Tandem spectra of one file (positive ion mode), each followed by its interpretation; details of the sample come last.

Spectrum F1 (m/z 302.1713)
peaks = [(72.080,74,"C4H10N+"),(84.044,240,"C4H6NO+"),(84.081,285,"C5H10N+"),(85.083,25),(86.097,67,"C5H12N+"),(102.054,86,"C4H8NO2+"),(110.070,29),(116.069,67,"C5H10NO2+ loss of C8H14N2O3"),(127.050,72,"C5H7N2O2+ loss of C8H17NO3"),(129.102,999,"C6H13N2O+ loss of C7H11NO4"),(130.050,135,"C5H8NO3+ loss of C8H16N2O2"),(130.105,61),(132.102,42,"C6H14NO2+ loss of C7H10N2O3"),(138.091,50,"C8H12NO+ loss of C5H12N2O4"),(138.128,25),(139.086,27),(148.060,67,"C5H10NO4+ loss of C8H14N2O"),(155.119,29),(156.102,26),(159.112,89,"C7H15N2O2+ loss of C6H9NO3"),(183.113,215,"C9H15N2O2+ loss of C4H9NO3"),(183.148,80,"C10H19N2O+ loss of C3H5NO4"),(187.144,25),(200.175,28),(201.123,42,"C9H17N2O3+ loss of C4H7NO2"),(210.159,31),(228.171,29),(256.167,30)]
ID: Likely formula C13H23N3O5 ([M+H]+, ion C13H24N3O5+). Eluted at 42 s.

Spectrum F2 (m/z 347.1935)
peaks = [(72.081,317,"C4H10N+"),(84.045,48,"C4H6NO+"),(86.096,999,"C5H12N+"),(105.065,227,"C3H9N2O2+"),(116.071,45,"C5H10NO2+"),(126.054,78,"C6H8NO2+"),(130.050,74,"C5H8NO3+"),(132.101,99,"C6H14NO2+"),(134.043,55),(143.118,169,"C7H15N2O+"),(145.060,52,"C5H9N2O3+"),(160.078,51),(164.035,55,"C8H6NO3+ loss of C6H21N3O3"),(181.060,78,"C8H9N2O3+ loss of C6H18N2O3"),(185.041,55),(185.165,723,"C10H21N2O+ loss of C4H6N2O5"),(186.169,150),(197.129,88,"C10H17N2O2+ loss of C4H10N2O4"),(201.123,63,"C9H17N2O3+ loss of C5H10N2O3"),(202.052,75),(213.158,72,"C11H21N2O2+ loss of C3H6N2O4"),(216.097,60,"C8H14N3O4+ loss of C6H13NO2"),(225.077,47,"C11H13O5+ loss of C3H14N4O"),(233.112,42,"C9H17N2O5+ loss of C5H10N2O"),(242.151,87,"C11H20N3O3+ loss of C3H7NO3"),(243.134,97,"C11H19N2O4+ loss of C3H8N2O2"),(247.129,292,"C10H19N2O5+ loss of C4H8N2O"),(283.129,81,"C13H19N2O5+ loss of CH8N2O")]
ID: Likely formula C14H26N4O6 ([M+H]+, ion C14H27N4O6+). This scan alone may not settle the call. Eluted at 45 s.
Candidates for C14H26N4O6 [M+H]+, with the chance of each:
Asn-Thr-Leu, CC(C)CC(NC(=O)C(NC(=O)C(N)CC(N)=O)C(C)O)C(=O)O (0.14)
Asn-Thr-Ile, CCC(C)C(NC(=O)C(NC(=O)C(N)CC(N)=O)C(C)O)C(=O)O (0.04)
not listed (0.82)

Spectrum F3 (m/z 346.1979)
peaks = [(72.081,371,"C4H10N+"),(74.006,136),(84.044,245,"C4H6NO+"),(86.096,999,"C5H12N+"),(99.026,83),(102.054,82,"C4H8NO2+"),(105.066,92,"C3H9N2O2+"),(112.038,87,"C5H6NO2+"),(116.016,275),(116.070,232,"C5H10NO2+"),(129.065,142,"C5H9N2O2+"),(129.102,109,"C6H13N2O+"),(130.050,298,"C5H8NO3+"),(132.101,90,"C6H14NO2+"),(143.083,89,"C6H11N2O2+"),(144.011,279),(160.007,101),(163.038,172,"C9H7O3+ loss of C6H21N3O3"),(164.041,137),(171.077,98,"C7H11N2O3+ loss of C8H17NO3"),(183.112,165,"C9H15N2O2+ loss of C6H13NO4"),(185.165,685,"C10H21N2O+ loss of C5H7NO5"),(196.060,84),(199.107,129,"C9H15N2O3+ loss of C6H13NO3"),(201.124,116,"C9H17N2O3+ loss of C6H11NO3"),(202.053,896),(229.117,97,"C10H17N2O4+ loss of C5H11NO2"),(247.129,310,"C10H19N2O5+ loss of C5H9NO")]
ID: Likely formula C15H27N3O6 ([M+H]+, ion C15H28N3O6+). This scan alone may not settle the call. Eluted at 46 s.

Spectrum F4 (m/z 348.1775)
peaks = [(72.081,216,"C4H10N+"),(84.045,416,"C4H6NO+"),(86.097,352,"C5H12N+"),(102.054,537,"C4H8NO2+"),(120.081,530,"C8H10N+"),(126.055,999,"C6H8NO2+"),(128.106,103,"C7H14NO+"),(129.067,143,"C5H9N2O2+"),(129.101,175,"C6H13N2O+"),(132.102,823,"C6H14NO2+"),(136.076,205,"C8H10NO+"),(138.091,188,"C8H12NO+"),(144.064,274,"C6H10NO3+"),(154.050,187,"C7H8NO3+ loss of C7H18N2O4"),(155.119,187,"C8H15N2O+ loss of C6H11NO6"),(156.102,337,"C8H14NO2+ loss of C6H12N2O5"),(157.099,107),(159.091,95,"C10H11N2+ loss of C4H15NO7"),(166.085,104,"C9H12NO2+ loss of C5H14N2O5"),(171.078,503),(173.128,450,"C8H17N2O2+ loss of C6H9NO5"),(183.112,560,"C9H15N2O2+ loss of C5H11NO5"),(189.086,575,"C7H13N2O4+ loss of C7H13NO3"),(199.072,130,"C8H11N2O4+ loss of C6H15NO3"),(201.123,771,"C9H17N2O3+ loss of C5H9NO4"),(217.084,179,"C13H13O3+ loss of CH13N3O4"),(219.134,491,"C9H19N2O4+ loss of C5H7NO3"),(247.130,112,"C10H19N2O5+ loss of C4H7NO2")]
ID: Likely formula C14H25N3O7 ([M+H]+, ion C14H26N3O7+). Eluted at 60 s.
Candidates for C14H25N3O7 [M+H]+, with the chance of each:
Ser-Glu-Ile, CCC(C)C(NC(=O)C(CCC(=O)O)NC(=O)C(N)CO)C(=O)O (0.15)
Ser-Glu-Leu, CC(C)CC(NC(=O)C(CCC(=O)O)NC(=O)C(N)CO)C(=O)O (0.07)
not listed (0.78)

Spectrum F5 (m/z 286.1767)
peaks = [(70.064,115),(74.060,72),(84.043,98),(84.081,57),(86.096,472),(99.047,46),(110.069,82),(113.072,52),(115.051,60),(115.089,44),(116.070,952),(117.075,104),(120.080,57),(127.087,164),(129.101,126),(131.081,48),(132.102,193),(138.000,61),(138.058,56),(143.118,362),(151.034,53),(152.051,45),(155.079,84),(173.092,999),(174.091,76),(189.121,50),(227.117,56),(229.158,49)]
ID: Low-mass fragments fit 116.070 C5H10NO2+, 113.072 C5H9N2O+, 86.096 C5H12N+, 84.081 C5H10N+, 74.060 C3H8NO+, 70.064 C4H8N+. Often a marker: 86.096 (leucine or isoleucine immonium); isomers are possible. Formula candidates: C13H24N3O4+ 0.20. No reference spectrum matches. Eluted at 63 s.

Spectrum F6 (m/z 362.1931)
peaks = [(74.061,107,"C3H8NO+"),(84.043,134,"C4H6NO+"),(86.096,343,"C5H12N+"),(102.055,173,"C4H8NO2+"),(112.073,65),(116.068,47),(129.103,79,"C6H13N2O+"),(132.101,189,"C6H14NO2+"),(139.086,50,"C7H11N2O+"),(140.071,999,"C7H10NO2+"),(141.069,52,"C11H9+"),(142.088,55),(150.056,55,"C8H8NO2+"),(151.040,84,"C8H7O3+"),(158.081,413,"C7H12NO3+"),(167.082,156,"C8H11N2O2+ loss of C7H17NO5"),(168.067,52,"C8H10NO3+ loss of C7H18N2O4"),(169.132,57,"C9H17N2O+ loss of C6H11NO6"),(185.092,309,"C8H13N2O3+ loss of C7H15NO4"),(187.107,71,"C8H15N2O3+ loss of C7H13NO4"),(187.144,64,"C9H19N2O2+ loss of C6H9NO5"),(195.077,53,"C9H11N2O3+ loss of C6H17NO4"),(199.179,109,"C11H23N2O+ loss of C4H5NO6"),(203.103,205,"C8H15N2O4+ loss of C7H13NO3"),(213.085,81,"C9H13N2O4+ loss of C6H15NO3"),(215.140,97,"C10H19N2O3+ loss of C5H9NO4"),(231.096,53,"C9H15N2O5+ loss of C6H13NO2"),(233.149,224,"C10H21N2O4+ loss of C5H7NO3")]
ID: Tentatively Glu-Thr-Ile, CCC(C)C(NC(=O)C(NC(=O)C(N)CCC(=O)O)C(C)O)C(=O)O or a related isomer (C15H27N3O7, [M+H]+). Eluted at 69 s.

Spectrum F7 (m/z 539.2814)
peaks = [(72.081,100,"C4H10N+"),(86.096,28),(116.070,83,"C5H10NO2+"),(132.102,92,"C6H14NO2+"),(185.164,36),(229.155,147),(231.170,999),(232.173,132)]
ID: Likely formula C22H40N6O8 ([M+Na]+, ion C22H40N6NaO8+). Another ion of the same compound would help confirm this. Eluted at 70 s.

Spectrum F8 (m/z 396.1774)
peaks = [(72.081,82,"C4H10N+"),(84.044,20),(88.040,34),(98.024,21),(110.069,25),(119.050,25),(120.082,31),(123.046,47),(127.086,129,"C6H11N2O+"),(128.070,23),(129.104,39),(136.076,227,"C8H10NO+"),(142.085,280,"C7H12NO2+"),(147.045,37),(152.069,20),(165.054,125,"C9H9O3+"),(166.089,32),(169.100,47,"C13H13+"),(170.080,52,"C8H12NO3+"),(182.082,70,"C9H12NO3+"),(187.108,999,"C8H15N2O3+"),(188.110,117),(215.102,48,"C9H15N2O4+ loss of C9H11NO3")]
ID: Tentatively Asp-Val-Tyr, CC(C)C(NC(=O)C(N)CC(=O)O)C(=O)NC(Cc1ccc(O)cc1)C(=O)O or a related isomer (C18H25N3O7, [M+H]+). Eluted at 74 s.
Candidates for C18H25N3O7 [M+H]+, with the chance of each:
Asp-Val-Tyr, CC(C)C(NC(=O)C(N)CC(=O)O)C(=O)NC(Cc1ccc(O)cc1)C(=O)O (0.57)
Val-Asp-Tyr, CC(C)C(N)C(=O)NC(CC(=O)O)C(=O)NC(Cc1ccc(O)cc1)C(=O)O (0.06)
not listed (0.37)

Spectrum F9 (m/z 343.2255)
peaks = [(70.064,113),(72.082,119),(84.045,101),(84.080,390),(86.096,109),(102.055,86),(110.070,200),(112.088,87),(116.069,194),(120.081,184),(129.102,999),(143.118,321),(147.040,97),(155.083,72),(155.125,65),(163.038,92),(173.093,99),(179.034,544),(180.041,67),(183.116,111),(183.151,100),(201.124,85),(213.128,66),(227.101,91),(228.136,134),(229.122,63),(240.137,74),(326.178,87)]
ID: Low-mass fragments fit 116.069 C5H10NO2+, 102.055 C4H8NO2+, 86.096 C5H12N+, 84.080 C5H10N+, 84.045 C4H6NO+, 72.082 C4H10N+, 70.064 C4H8N+. Often a marker: 84.080 (lysine or pipecolate immonium); isomers are possible. No confident formula. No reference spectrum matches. Eluted at 77 s.

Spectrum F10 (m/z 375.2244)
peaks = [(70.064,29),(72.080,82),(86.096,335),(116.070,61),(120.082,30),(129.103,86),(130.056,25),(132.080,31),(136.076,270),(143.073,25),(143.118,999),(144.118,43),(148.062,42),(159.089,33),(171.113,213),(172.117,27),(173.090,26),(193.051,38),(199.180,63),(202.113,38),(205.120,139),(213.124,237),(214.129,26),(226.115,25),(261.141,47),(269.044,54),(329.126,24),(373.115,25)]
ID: Low-mass fragments fit 116.070 C5H10NO2+, 86.096 C5H12N+, 72.080 C4H10N+. Often a marker: 86.096 (leucine or isoleucine immonium); isomers are possible. No confident formula. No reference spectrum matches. Eluted at 77 s.

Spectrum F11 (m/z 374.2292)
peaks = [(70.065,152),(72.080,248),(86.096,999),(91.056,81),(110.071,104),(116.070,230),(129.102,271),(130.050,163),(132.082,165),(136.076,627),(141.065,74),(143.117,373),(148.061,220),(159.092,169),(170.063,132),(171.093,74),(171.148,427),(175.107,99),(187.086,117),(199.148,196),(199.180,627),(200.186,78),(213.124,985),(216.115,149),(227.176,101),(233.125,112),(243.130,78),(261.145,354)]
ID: Losses from the precursor: C8H13NO5 to 171.148. Low-mass fragments fit 116.070 C5H10NO2+, 86.096 C5H12N+, 72.080 C4H10N+, 70.065 C4H8N+. Often a marker: 86.096 (leucine or isoleucine immonium), 70.065 (proline immonium); isomers are possible. Formula candidates: C17H32N3O6+ 0.11. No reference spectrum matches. Eluted at 80 s.

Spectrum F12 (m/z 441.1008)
peaks = [(86.095,28),(116.071,53),(120.080,41),(126.999,23),(130.127,25),(136.074,50),(141.102,40),(143.116,28),(169.047,34,"C6H10NaO4+"),(169.135,24),(177.014,61,"C7H6NaO4+"),(185.039,41),(192.039,720),(193.048,177),(215.139,29),(227.052,63),(271.044,70),(355.100,252,"C14H20NaO9+ loss of C3H2O3"),(356.105,46),(357.105,25),(366.091,41),(367.104,26),(379.100,29),(397.112,771,"C16H22NaO10+ loss of CO2"),(398.114,220),(410.083,46),(439.247,24),(441.102,999,"C17H22NaO12+ (precursor)")]
ID: Likely formula C17H22O12 ([M+Na]+, ion C17H22NaO12+). Eluted at 83 s.
Candidates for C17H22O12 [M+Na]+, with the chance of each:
COc1cc(O)cc(OC)c1OC1OC(COC(=O)CC(=O)O)C(O)C(O)C1O (in silico) (0.08)
COc1cc(OC2OC(COC(=O)CC(=O)O)C(O)C(O)C2O)cc(OC)c1O (in silico) (0.07)
not listed (0.85)

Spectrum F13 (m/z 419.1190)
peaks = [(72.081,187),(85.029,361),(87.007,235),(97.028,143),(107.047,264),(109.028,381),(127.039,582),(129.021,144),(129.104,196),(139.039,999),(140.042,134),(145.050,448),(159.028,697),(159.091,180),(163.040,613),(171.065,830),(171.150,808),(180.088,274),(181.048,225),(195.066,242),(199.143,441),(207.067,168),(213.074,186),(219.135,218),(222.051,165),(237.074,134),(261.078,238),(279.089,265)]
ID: Low-mass fragments fit 129.104 C6H13N2O+, 87.007 C3H3O3+, 85.029 C4H5O2+, 72.081 C4H10N+. Formula candidates: C18H19N4O8+ 0.14. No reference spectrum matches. Eluted at 83 s.

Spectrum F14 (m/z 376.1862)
peaks = [(70.065,113,"C4H8N+"),(86.096,39),(91.054,31),(110.071,27),(116.071,229,"C5H10NO2+"),(119.049,37),(120.081,62,"C8H10N+"),(126.053,32),(129.101,56,"C6H13N2O+"),(130.049,30),(136.076,860,"C8H10NO+"),(137.062,59),(137.077,83),(140.047,86,"C10H6N+"),(141.102,39),(143.119,30),(150.060,25),(155.073,57),(167.083,115,"C8H11N2O2+"),(170.062,26),(185.089,32),(186.125,65),(199.058,52),(213.123,999,"C10H17N2O3+ loss of C9H9NO2"),(214.127,111),(233.098,28),(233.126,107),(261.126,36)]
ID: Likely Tyr-Pro-Pro, NC(Cc1ccc(O)cc1)C(=O)N1CCCC1C(=O)N1CCCC1C(=O)O or a close isomer (C19H25N3O5, [M+H]+). Eluted at 84 s.
Candidates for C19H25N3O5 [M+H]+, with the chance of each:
Tyr-Pro-Pro, NC(Cc1ccc(O)cc1)C(=O)N1CCCC1C(=O)N1CCCC1C(=O)O (0.74)
not listed (0.26)

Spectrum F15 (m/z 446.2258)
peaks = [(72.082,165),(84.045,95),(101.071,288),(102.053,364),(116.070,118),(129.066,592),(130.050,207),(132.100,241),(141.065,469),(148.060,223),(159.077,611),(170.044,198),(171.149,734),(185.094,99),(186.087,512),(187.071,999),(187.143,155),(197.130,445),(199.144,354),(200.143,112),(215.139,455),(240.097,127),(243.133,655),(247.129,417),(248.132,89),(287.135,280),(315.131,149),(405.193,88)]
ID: Low-mass fragments fit 116.070 C5H10NO2+, 102.053 C4H8NO2+, 101.071 C4H9N2O+, 72.082 C4H10N+. Formula candidates: C23H32N3O6+ 0.13. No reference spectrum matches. Eluted at 87 s.

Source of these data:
Source given for the study: food metagenome
Instrument: maXis
Extract: ethanol-water
Material: food
Method: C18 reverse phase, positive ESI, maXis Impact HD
Title: GFOP - Food - Plate1-26;28
